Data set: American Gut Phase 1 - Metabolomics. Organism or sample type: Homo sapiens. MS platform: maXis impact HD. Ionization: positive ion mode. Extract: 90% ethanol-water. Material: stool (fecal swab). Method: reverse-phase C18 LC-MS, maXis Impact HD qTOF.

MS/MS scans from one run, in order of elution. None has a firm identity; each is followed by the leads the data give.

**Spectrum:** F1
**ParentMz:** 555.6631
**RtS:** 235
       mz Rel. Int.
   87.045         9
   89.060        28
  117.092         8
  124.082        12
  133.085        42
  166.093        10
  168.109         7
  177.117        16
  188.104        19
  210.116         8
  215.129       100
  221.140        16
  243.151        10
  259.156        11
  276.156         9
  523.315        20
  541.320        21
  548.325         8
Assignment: Fragments with one fitting formula: 89.060 C4H9O2+, 87.045 C4H7O2+. No confident formula. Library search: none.

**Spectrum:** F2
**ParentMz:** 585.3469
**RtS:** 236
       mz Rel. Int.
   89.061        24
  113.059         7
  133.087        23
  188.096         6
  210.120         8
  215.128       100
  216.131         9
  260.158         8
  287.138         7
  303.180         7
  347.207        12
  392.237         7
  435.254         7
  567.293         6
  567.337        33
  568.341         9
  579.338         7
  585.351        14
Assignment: Likely formula C27H52O13 ([M+H]+, ion C27H53O13+).
Ranked candidates for C27H52O13 [M+H]+: O=C(O)CCCCCCCC(=O)OCCOCCOCCOCCOCCOCCOCCOCCOCCO (in silico): 17% | O=C(CCCCCCCC(=O)OCCOCCOCCOCCOCCO)OCCOCCOCCOCCO (in silico): 4% | something else: 79%
Assigned peaks: 585.351: C27H53O13+ (precursor) | 567.337: C27H51O12+ | 347.207: C17H31O7+ | 303.180: C15H27O6+ | 215.128: C11H19O4+ | 113.059: C6H9O2+ | 89.061: C4H9O2+

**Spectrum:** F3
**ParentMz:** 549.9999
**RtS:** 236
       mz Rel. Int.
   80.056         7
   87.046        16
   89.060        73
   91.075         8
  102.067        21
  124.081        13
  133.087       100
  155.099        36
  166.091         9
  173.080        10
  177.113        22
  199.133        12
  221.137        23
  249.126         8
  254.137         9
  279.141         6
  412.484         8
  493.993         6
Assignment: Fragments with one fitting formula: 91.075 C4H11O2+, 89.060 C4H9O2+. No confident formula. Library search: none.
